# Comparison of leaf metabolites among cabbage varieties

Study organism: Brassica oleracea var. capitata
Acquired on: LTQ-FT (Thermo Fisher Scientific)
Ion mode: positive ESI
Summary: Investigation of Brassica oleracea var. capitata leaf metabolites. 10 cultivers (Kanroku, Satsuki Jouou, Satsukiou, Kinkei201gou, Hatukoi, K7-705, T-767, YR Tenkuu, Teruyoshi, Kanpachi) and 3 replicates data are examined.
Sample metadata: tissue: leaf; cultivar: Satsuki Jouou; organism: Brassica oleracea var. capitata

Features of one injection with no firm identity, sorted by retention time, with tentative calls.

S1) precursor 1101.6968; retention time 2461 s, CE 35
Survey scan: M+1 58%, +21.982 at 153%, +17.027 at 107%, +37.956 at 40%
339.2859/5;
485.2516/18;
486.2878/10;
504.2360/5;
607.3442/10;
632.3648/4;
647.3608/31;
665.2450/100 "C33H37N4O11+";
745.3466/3;
891.3911/11;
892.4019/5;
970.4849/6;
988.4679/5;
1043.3914/22;
1073.4697/3;
1083.5778/29
Result: [M+H]+ of C60H92N8O11; a weak lead is Aureobasidin A, CCC(C)C1NC(=O)C2CCCN2C(=O)C(Cc2ccccc2)N(C)C(=O)C(Cc2ccccc2)NC(=O)C(C(C)C)N(C)C(=O)C(C(C)CC)OC(=O)C(C(C)(C)O)N(C)C(=O)C(CC(C)C)NC(=O)C(C(C)C)N(C)C1=O or something close to it.
Chance of each structure for C60H92N8O11 [M+H]+: Aureobasidin A, CCC(C)C1NC(=O)C2CCCN2C(=O)C(Cc2ccccc2)N(C)C(=O)C(Cc2ccccc2)NC(=O)C(C(C)C)N(C)C(=O)C(C(C)CC)OC(=O)C(C(C)(C)O)N(C)C(=O)C(CC(C)C)NC(=O)C(C(C)C)N(C)C1=O: 56%; none of these: 44%

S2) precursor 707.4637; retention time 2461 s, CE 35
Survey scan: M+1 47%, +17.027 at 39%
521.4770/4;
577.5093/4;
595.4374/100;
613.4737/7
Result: Ion formula probably C38H69NaO8P+. This ion alone may not settle the call.

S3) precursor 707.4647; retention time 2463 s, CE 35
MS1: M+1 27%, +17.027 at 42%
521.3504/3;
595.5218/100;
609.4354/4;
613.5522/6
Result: Ion formula probably C38H69NaO8P+. This ion alone may not settle the call. Some main peaks are unassigned, so the spectrum may be mixed.

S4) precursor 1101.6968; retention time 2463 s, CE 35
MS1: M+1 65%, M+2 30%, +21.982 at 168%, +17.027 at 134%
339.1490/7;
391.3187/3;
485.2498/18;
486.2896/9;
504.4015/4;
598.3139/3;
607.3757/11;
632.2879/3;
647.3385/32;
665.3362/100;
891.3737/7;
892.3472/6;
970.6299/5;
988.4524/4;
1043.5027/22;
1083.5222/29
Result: [M+H]+ of C60H92N8O11; a weak lead is Aureobasidin A, CCC(C)C1NC(=O)C2CCCN2C(=O)C(Cc2ccccc2)N(C)C(=O)C(Cc2ccccc2)NC(=O)C(C(C)C)N(C)C(=O)C(C(C)CC)OC(=O)C(C(C)(C)O)N(C)C(=O)C(CC(C)C)NC(=O)C(C(C)C)N(C)C1=O or something close to it. A better scan would help confirm this.
Chance of each structure for C60H92N8O11 [M+H]+: Aureobasidin A, CCC(C)C1NC(=O)C2CCCN2C(=O)C(Cc2ccccc2)N(C)C(=O)C(Cc2ccccc2)NC(=O)C(C(C)C)N(C)C(=O)C(C(C)CC)OC(=O)C(C(C)(C)O)N(C)C(=O)C(CC(C)C)NC(=O)C(C(C)C)N(C)C1=O: 52%; CCC(C)C1OC(=O)C(C(C)(C)O)N(C)C(=O)C(CC(C)C)NC(=O)C(C(C)C)N(C)C(=O)C(CC(C)C)NC(=O)C2CCCN2C(=O)C(Cc2ccccc2)N(C)C(=O)C(Cc2ccccc2)NC(=O)C(C(C)C)N(C)C1=O: 9%; CCC(C)C1N=C(O)C2CCCN2C(=O)C(C(O)c2ccccc2)N(C)C(=O)C(Cc2ccccc2)N=C(O)C(C(C)C)N(C)C(=O)C(C(C)CC)OC(=O)C(C(C)C)N(C)C(=O)C(CC(C)C)N=C(O)C(C(C)C)N(C)C1=O: 5%; CCC(C)C1NC(=O)C2CCCN2C(=O)C(Cc2ccccc2)N(C)C(=O)C(Cc2ccccc2)NC(=O)C(C(C)C)N(C)C(=O)C(C(C)CC)OC(=O)C(C(O)CC)N(C)C(=O)C(CC(C)C)NC(=O)C(C(C)C)N(C)C1=O: 4%; CCC(C)C1NC(=O)C2CCCN2C(=O)C(Cc2ccccc2)N(C)C(=O)C(Cc2ccccc2)NC(=O)C(C(C)C)N(C)C(=O)C(C(C)CC)OC(=O)C(C(C)CO)N(C)C(=O)C(CC(C)C)NC(=O)C(C(C)C)N(C)C1=O: 3%; none of these: 27%

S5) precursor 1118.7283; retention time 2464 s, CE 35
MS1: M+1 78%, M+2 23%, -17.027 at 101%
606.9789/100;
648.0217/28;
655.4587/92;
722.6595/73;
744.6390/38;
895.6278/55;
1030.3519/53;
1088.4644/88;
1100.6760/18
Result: Ion formula probably C60H96N9O11+. This ion alone may not settle the call. Some main peaks are unassigned, so the spectrum may be mixed.

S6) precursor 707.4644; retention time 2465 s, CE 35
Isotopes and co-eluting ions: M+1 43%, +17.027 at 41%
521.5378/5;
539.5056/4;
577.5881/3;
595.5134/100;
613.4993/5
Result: Ion formula probably C38H69NaO8P+. This ion alone may not settle the call. Some main peaks are unassigned, so the spectrum may be mixed.

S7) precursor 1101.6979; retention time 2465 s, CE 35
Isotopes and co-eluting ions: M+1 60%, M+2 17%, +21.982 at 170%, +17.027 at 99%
391.1841/4;
485.2987/16;
486.3497/6;
504.2903/4;
598.4553/3;
607.3085/11;
647.3337/28;
665.2553/100 "C32H37N6O10+";
745.4301/4;
891.3954/6;
892.3428/8;
970.4843/6;
988.4684/4;
1043.5186/17;
1083.6157/33
Result: [M+H]+ of C60H92N8O11; a weak lead is Aureobasidin A, CCC(C)C1NC(=O)C2CCCN2C(=O)C(Cc2ccccc2)N(C)C(=O)C(Cc2ccccc2)NC(=O)C(C(C)C)N(C)C(=O)C(C(C)CC)OC(=O)C(C(C)(C)O)N(C)C(=O)C(CC(C)C)NC(=O)C(C(C)C)N(C)C1=O or something close to it. A better scan would help confirm this.
Chance of each structure for C60H92N8O11 [M+H]+: Aureobasidin A, CCC(C)C1NC(=O)C2CCCN2C(=O)C(Cc2ccccc2)N(C)C(=O)C(Cc2ccccc2)NC(=O)C(C(C)C)N(C)C(=O)C(C(C)CC)OC(=O)C(C(C)(C)O)N(C)C(=O)C(CC(C)C)NC(=O)C(C(C)C)N(C)C1=O: 52%; none of these: 48%

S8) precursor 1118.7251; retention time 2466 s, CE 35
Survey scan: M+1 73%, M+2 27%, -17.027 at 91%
501.1927/100;
540.3127/23;
624.5651/46;
747.7863/11;
768.3798/59 "C39H54N5O11+";
788.3511/22;
865.1350/47;
895.6538/31;
948.7756/23;
962.6232/10;
1008.5295/46;
1061.6968/16;
1091.8381/58
Result: Ion formula probably C60H96N9O11+. This ion alone may not settle the call.
